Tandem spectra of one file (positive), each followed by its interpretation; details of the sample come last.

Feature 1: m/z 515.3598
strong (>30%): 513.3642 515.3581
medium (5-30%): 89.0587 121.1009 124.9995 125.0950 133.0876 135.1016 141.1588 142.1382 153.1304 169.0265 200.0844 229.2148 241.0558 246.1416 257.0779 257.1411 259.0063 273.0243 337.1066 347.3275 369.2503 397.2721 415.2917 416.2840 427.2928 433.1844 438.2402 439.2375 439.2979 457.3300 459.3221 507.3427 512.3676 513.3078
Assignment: By mass alone: 135.1016 C6H15O3+, 121.1009 C9H13+, 89.0587 C4H9O2+. tR 8.3 min.

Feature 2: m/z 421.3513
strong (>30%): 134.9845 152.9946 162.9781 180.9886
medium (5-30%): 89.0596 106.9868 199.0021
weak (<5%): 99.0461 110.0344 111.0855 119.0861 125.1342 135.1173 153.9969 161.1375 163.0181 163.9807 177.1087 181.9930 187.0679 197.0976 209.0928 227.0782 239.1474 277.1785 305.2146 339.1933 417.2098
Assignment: Best ion formula, uncertain: C23H49O6+. Another ion of the same compound would help confirm this. Much of the strong signal is not assigned to this ion. tR 7.9 min.

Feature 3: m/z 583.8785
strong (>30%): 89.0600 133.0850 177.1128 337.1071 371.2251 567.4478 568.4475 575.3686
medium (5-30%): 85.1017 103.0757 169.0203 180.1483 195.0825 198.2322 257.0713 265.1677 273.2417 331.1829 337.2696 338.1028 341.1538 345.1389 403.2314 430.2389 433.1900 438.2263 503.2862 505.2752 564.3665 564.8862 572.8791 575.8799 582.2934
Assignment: By mass alone: 103.0757 C5H11O2+, 89.0600 C4H9O2+, 85.1017 C6H13+. tR 8.2 min.

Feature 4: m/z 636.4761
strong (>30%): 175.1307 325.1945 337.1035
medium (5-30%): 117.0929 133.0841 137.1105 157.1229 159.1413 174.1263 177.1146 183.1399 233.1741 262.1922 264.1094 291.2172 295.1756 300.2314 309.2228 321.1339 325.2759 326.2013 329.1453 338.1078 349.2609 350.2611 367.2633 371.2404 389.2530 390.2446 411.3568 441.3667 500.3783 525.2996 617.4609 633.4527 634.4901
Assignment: By mass alone: 174.1263 C12H16N+. tR 8.5 min.

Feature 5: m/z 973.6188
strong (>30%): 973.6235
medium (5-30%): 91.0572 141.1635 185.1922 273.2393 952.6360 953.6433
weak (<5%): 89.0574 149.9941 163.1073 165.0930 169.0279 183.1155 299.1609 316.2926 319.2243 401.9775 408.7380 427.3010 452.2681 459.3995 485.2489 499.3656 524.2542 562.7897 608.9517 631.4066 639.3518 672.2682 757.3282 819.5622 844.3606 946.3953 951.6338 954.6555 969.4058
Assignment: By mass alone: 163.1073 C6H15N2O3+, 141.1635 C10H21+. tR 8.3 min.

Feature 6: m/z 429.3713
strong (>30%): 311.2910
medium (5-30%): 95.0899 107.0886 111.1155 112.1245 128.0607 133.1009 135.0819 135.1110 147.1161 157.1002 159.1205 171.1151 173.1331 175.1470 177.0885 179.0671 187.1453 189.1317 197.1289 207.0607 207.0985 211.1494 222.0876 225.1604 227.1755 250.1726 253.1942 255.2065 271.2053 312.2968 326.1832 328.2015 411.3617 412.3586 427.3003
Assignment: Best ion formula, uncertain: C29H49O2+. Much of the strong signal is not assigned to this ion. tR 8.0 min.

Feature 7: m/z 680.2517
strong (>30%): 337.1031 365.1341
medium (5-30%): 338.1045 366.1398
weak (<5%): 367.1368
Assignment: Ranked ion formulas (unconfirmed): C30H43NNaO15+ (score 0.27, explains 84%). tR 9.1 min.

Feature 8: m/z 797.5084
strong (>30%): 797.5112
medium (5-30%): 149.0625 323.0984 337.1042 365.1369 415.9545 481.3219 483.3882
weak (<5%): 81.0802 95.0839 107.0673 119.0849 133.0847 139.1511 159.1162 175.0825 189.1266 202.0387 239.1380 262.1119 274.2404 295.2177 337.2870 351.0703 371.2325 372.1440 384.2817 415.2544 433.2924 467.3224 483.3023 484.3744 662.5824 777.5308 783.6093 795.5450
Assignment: By mass alone: 159.1162 C12H15+, 119.0849 C9H11+. tR 8.5 min.

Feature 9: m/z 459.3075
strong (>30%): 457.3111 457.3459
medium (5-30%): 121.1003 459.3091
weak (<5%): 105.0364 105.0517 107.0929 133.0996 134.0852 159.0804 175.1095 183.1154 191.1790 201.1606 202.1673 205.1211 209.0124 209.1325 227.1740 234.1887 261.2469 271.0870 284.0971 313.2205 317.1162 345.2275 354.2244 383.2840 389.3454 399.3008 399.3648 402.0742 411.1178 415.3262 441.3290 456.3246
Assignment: Best ion formula, uncertain: C23H48KO6+. Another ion of the same compound would help confirm this. Much of the strong signal is not assigned to this ion. tR 7.9 min.

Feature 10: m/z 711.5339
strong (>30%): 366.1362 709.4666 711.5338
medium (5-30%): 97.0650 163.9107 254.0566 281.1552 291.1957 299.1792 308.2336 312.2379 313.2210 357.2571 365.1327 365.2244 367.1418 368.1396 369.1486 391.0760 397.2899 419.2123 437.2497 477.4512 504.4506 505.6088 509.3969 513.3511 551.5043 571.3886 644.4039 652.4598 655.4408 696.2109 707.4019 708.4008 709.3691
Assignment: Mass differences fit C3H9N to 652.4598. By mass alone: 97.0650 C6H9O+. tR 9.1 min.

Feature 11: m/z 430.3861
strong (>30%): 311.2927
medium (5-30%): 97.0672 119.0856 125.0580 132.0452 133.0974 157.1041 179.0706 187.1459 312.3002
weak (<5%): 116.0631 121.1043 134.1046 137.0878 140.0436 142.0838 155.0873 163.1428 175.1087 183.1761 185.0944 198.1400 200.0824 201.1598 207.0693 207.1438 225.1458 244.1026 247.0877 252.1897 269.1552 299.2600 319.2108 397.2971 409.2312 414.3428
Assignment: By mass alone: 119.0856 C9H11+. Ranked ion formulas (unconfirmed): C25H52NO4+ (score 0.20, explains 44%). tR 8.0 min.

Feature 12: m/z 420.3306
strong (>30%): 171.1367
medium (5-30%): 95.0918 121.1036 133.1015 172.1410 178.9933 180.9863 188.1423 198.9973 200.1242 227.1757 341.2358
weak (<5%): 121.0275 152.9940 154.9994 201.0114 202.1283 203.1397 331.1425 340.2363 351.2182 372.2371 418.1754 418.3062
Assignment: Best ion formula, uncertain: C22H46NO6+. (p = 0.55). tR 8.5 min.
Chance of each structure for C22H42O6 [M+NH4]+: Triethylene glycol bis(2-ethylhexanoate), CCCCC(CC)C(=O)OCCOCCOCCOC(=O)C(CC)CCCC: 0.17 | other: 0.83
Assigned peaks: 121.0275 C7H5O2+ | 133.1015 C10H13+ | 171.1367 C10H19O2+ | 188.1423 C13H18N+

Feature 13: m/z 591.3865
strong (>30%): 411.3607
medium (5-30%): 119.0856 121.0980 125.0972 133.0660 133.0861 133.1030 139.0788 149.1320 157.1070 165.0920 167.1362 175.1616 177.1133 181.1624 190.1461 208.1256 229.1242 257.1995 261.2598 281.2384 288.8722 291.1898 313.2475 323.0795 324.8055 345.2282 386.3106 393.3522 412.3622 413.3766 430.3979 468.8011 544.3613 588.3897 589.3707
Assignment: By mass alone: 149.1320 C11H17+, 133.0861 C6H13O3+, 119.0856 C9H11+. tR 8.8 min.

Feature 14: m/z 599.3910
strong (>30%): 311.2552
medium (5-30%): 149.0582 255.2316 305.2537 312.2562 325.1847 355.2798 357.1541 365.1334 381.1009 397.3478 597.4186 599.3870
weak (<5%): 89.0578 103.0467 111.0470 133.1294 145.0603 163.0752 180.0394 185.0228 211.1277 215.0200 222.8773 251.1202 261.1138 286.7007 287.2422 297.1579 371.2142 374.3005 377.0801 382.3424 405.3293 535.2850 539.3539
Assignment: Best ion formula, uncertain: C34H56NaO7+. Another ion of the same compound would help confirm this. (p = 0.74). tR 8.0 min.
Assigned peaks: 255.2316 C16H31O2+ | 311.2552 C17H36NaO3+ | 355.2798 C19H40NaO4+ | 599.3870 precursor

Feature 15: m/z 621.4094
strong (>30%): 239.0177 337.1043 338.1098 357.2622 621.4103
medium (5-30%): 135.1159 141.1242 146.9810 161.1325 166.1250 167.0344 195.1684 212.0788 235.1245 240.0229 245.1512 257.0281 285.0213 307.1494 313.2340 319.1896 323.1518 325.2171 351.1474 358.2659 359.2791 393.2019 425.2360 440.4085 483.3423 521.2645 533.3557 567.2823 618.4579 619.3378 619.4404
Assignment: By mass alone: 161.1325 C12H17+, 135.1159 C10H15+. tR 9.1 min.

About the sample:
Sample origin: Homo sapiens
Mass spectrometer: maXis
Study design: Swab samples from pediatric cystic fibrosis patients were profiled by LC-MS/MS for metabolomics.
Method: maXis LC-MS/MS
Clinical group: pediatric cystic fibrosis
Title: Pediatric CF samples
Keywords: Cystic fibrosis, pediatric
